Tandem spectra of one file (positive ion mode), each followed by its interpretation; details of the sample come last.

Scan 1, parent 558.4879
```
[254.2477,100.0] [C16H32NO+]
[219.2104,82.5] [C16H27+]
[203.1784,77.4] [C15H23+]
[287.2367,77.4] [C20H31O+]
[237.2218,60.0]
[269.2268,56.2]
[272.2581,42.1] [C16H34NO2+]
[147.1161,38.4] [C11H15+]
[189.1632,36.6] [C14H21+]
[163.1456,35.3]
[145.1004,34.4]
[149.1317,30.0]
[255.2416,29.6]
[171.1173,29.5]
[175.1471,27.8] [C13H19+]
[157.1000,25.9]
[177.1618,24.8]
[153.1292,22.4]
[161.1335,22.4]
[204.1828,20.9]
[185.1323,19.5] [C14H17+]
[187.1452,19.0]
[541.4608,19.0] [C36H61O3+ (NH3 lost)]
[201.1640,18.8] [C15H21+]
[259.2445,18.1]
[175.1108,18.0] [C12H15O+]
[159.1170,17.5]
[167.1433,17.5] [C11H19O+]
```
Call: Best ion formula, uncertain: C36H64NO3+. Retention 6.9 min.

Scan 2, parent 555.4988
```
[203.1791,100.0] [C15H23+]
[287.2374,89.9]
[254.2480,79.9]
[237.2202,75.9] [C16H29O+]
[219.2104,64.3] [C16H27+]
[269.2261,58.7] [C20H29+]
[147.1160,52.6] [C11H15+]
[163.1480,46.4] [C12H19+]
[149.1308,44.8]
[171.1156,38.7] [C13H15+]
[185.1328,38.3] [C14H17+]
[175.1483,35.4] [C13H19+]
[272.2564,33.2]
[161.1306,31.4]
[161.0965,30.1] [C11H13O+]
[189.1638,29.8] [C14H21+]
[541.4637,28.7]
[153.1271,25.1] [C10H17O+]
[157.0997,24.6]
[145.0985,23.9]
[187.1478,23.7] [C14H19+]
[149.0960,20.3] [C10H13O+]
[199.1481,19.7] [C15H19+]
[241.1940,18.8] [C18H25+]
[177.1618,17.6]
[255.2462,17.6]
[173.1307,15.9]
[245.2227,15.4]
```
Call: C34H67O5+; most likely C34H66O5 as [M+H]+. No structure assigned. This scan alone may not settle the call. Retention 6.9 min.

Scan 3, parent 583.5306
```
[265.2526,100.0] [C18H33O+]
[247.2424,60.0]
[283.2635,37.1] [C18H35O2+]
[149.1321,21.1]
[266.2557,20.8]
[153.1271,19.7] [C10H17O+]
[163.1475,17.5] [C12H19+]
[177.1635,13.5] [C13H21+]
[167.1426,12.7] [C11H19O+]
[181.1585,12.3] [C12H21O+]
[248.2457,11.2]
[191.1791,10.8] [C14H23+]
[195.1745,9.1] [C13H23O+]
[284.2672,8.3]
[529.4986,8.2]
[209.1895,7.8] [C14H25O+]
[199.1679,6.8] [C12H23O2+]
[157.1220,6.6] [C9H17O2+]
[185.1533,6.1] [C11H21O2+]
[171.1403,6.0]
[151.1464,5.9]
[165.1633,5.9] [C12H21+]
[205.1943,4.7] [C15H25+]
[227.2000,4.2] [C14H27O2+]
[223.2056,3.8]
[213.1830,3.7]
[530.5011,3.5]
[241.2183,3.3]
```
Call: Tentatively 12-(12-hydroxyoctadecanoyloxy)octadecanoic acid, CCCCCCC(O)CCCCCCCCCCC(=O)OC(CCCCCC)CCCCCCCCCCC(=O)O or a related isomer (C36H70O5, [M+H]+). Retention 7.0 min.
Possible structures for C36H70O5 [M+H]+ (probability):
- 12-(12-hydroxyoctadecanoyloxy)octadecanoic acid, CCCCCCC(O)CCCCCCCCCCC(=O)OC(CCCCCC)CCCCCCCCCCC(=O)O (0.23)
- 12-(7-hydroxyoctadecanoyloxy)octadecanoic acid, CCCCCCCCCCCC(O)CCCCCC(=O)OC(CCCCCC)CCCCCCCCCCC(=O)O (0.08)
- 2-(12-hydroxyoctadecanoyloxy)octadecanoic acid, CCCCCCCCCCCCCCCCC(OC(=O)CCCCCCCCCCC(O)CCCCCC)C(=O)O (0.08)
- 2-(18-hydroxyoctadecanoyloxy)octadecanoic acid, CCCCCCCCCCCCCCCCC(OC(=O)CCCCCCCCCCCCCCCCCO)C(=O)O (0.04)
- something else (0.57)

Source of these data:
Instrument: maXis
This injection: method: LC-MS/MS, maXis Q-ToF, positive mode; material: synthetic acyl ester mixture with fatty acid C20:4; run type: standard
Data set: Synthetic mixtures of acyl esters
Accession: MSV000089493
